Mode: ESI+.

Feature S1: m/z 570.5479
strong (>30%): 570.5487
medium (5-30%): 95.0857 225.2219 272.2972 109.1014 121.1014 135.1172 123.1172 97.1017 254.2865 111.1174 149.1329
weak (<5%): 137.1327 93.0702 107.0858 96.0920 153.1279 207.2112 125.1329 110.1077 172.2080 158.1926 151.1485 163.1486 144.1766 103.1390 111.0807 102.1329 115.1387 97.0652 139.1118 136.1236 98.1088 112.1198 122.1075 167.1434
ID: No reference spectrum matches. No formula scored well. By mass alone: 163.1486 C12H19+, 153.1279 C10H17O+, 151.1485 C11H19+, 149.1329 C11H17+, 137.1327 C10H17+, 135.1172 C10H15+, 125.1329 C9H17+, 123.1172 C9H15+, 121.1014 C9H13+, 111.1174 C8H15+, 109.1014 C8H13+, 107.0858 C8H11+, 97.1017 C7H13+, 95.0857 C7H11+, 93.0702 C7H9+. Elutes at 1199 s.

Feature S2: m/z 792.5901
strong (>30%): 651.5519 184.0504
medium (5-30%): 607.6360 612.6246 552.4556 [C33H63NO3P+] 264.2934
weak (<5%): 526.3309 [C28H49NO6P+] 606.8601 630.7258 605.8399 480.5080
ID: Probably PC 38:4, C46H84NO8P, as [M+H-H2O]+. Elutes at 1202 s.

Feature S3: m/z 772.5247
strong (>30%): 184.0737 164.0087 [C2H8NNaO4P+] 729.4841 [C41H71NaO7P+ (loss of C2H5N)]
medium (5-30%): 631.5071 120.9663 489.2384 [C25H39NaO6P+] 279.2688 [C19H35O+] 609.5256 [C41H69O3+] 145.9980 [C2H6NNaO3P+]
weak (<5%): 185.0774 463.2220 [C23H37NaO6P+] 772.5216 [C43H76NNaO7P+ precursor] 95.0857 649.5176 121.1014 417.2382 176.9927 135.1171 97.0649 109.1014
ID: Tentative composition C43H76NNaO7P+. Likely class: Glycerophospholipids. Elutes at 1226 s.

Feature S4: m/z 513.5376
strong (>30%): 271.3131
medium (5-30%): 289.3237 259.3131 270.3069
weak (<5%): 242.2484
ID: Reads as inorganic or metal-containing ion. A better scan would help confirm this. Elutes at 1198 s.

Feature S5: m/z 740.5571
strong (>30%): 681.4838 [C37H71NaO7P+ (loss of C3H9N)] 146.9820 [C2H5NaO4P+] 535.5092 [C35H67O3+]
medium (5-30%): 557.4911 [C35H66NaO3+] 740.5577 [C40H80NNaO7P+ precursor]
weak (<5%): 237.2213
ID: A weak lead: PC O-32:1, C40H80NO7P, [M+Na]+. Elutes at 1197 s.

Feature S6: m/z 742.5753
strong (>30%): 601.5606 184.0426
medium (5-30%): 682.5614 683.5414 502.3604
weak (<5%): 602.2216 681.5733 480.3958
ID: Tentative composition C42H81NO7P+. A better scan would help confirm this. Elutes at 1212 s.

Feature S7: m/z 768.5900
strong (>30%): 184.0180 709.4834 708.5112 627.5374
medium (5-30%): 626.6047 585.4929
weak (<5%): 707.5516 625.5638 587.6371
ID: Tentative composition C44H83NO7P+. Some main peaks are unassigned, so the spectrum may be mixed. Elutes at 1205 s.

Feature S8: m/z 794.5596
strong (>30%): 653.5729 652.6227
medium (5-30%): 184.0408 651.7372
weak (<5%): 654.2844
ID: Tentative composition C45H79NO8P+. What was isolated is the M+2 isotope of that ion. Elutes at 1246 s.

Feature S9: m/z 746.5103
strong (>30%): 184.0735 703.4679 [C39H69NaO7P+ (loss of C2H5N)] 164.0085 [C2H8NNaO4P+] 605.4910 [C39H66NaO3+] 120.9662
medium (5-30%): 463.2224 [C23H37NaO6P+] 279.2685 [C19H35O+] 583.5093 [C39H67O3+] 145.9979 [C2H6NNaO3P+] 185.0771 746.5091 [C41H74NNaO7P+ precursor] 623.5015 417.2382 [C19H39NaO6P+] 386.2434 [C18H38NNaO4P+] 95.0856 [C7H11+]
weak (<5%): 121.1013 [C9H13+] 97.0649 [C6H9O+] 135.1169 [C10H15+] 176.9927 203.1795 109.1013 186.0780 399.2271 93.0699 107.0856 97.1013 133.1012 91.0543 119.0855 105.0699 481.2336
ID: Tentative composition C41H74NNaO7P+. Likely class: Glycerophospholipids. A better scan would help confirm this. Elutes at 1218 s.

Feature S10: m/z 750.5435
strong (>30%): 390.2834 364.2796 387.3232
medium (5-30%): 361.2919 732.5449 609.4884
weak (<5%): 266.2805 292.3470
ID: Tentative composition C43H77NO7P+. A better scan would help confirm this. Elutes at 1221 s.

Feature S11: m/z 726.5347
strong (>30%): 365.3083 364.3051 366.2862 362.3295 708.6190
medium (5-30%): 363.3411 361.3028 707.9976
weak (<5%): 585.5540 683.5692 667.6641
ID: Tentative composition C41H75NO7P+. What was isolated is the M+2 isotope of that ion. Elutes at 1218 s.

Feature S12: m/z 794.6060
strong (>30%): 184.0532 735.5566 [C43H78NO6P+•]
medium (5-30%): 611.5714 734.7508
weak (<5%): 794.5966 653.6852
ID: Likely formula C46H84NO7P ([M+H]+, ion C46H85NO7P+). A better scan would help confirm this. Elutes at 1211 s.

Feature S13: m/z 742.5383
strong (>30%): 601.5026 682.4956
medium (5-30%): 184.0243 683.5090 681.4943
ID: Tentative composition C41H77NO8P+. A better scan would help confirm this. Elutes at 1203 s.

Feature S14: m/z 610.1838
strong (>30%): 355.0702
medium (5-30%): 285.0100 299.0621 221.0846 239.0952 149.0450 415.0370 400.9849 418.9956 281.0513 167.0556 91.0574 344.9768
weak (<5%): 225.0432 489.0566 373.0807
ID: Reads as siloxane background ion. Elutes at 1238 s.

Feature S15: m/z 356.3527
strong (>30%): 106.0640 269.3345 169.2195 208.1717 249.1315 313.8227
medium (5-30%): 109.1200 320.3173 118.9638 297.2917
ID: Tentative composition C22H46NO2+. Elutes at 1215 s.

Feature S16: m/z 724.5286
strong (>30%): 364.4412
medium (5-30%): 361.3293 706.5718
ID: Composition C41H75NO7P+; not identified further. A better scan would help confirm this. Some main peaks are unassigned, so the spectrum may be mixed. Elutes at 1222 s.

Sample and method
Source: Homo sapiens
Mass spectrometer: LTQ Orbitrap Velos
Material: cells
Treatment: viral protein N plasmid
Strain: HEK293T
Time: 48 h
Data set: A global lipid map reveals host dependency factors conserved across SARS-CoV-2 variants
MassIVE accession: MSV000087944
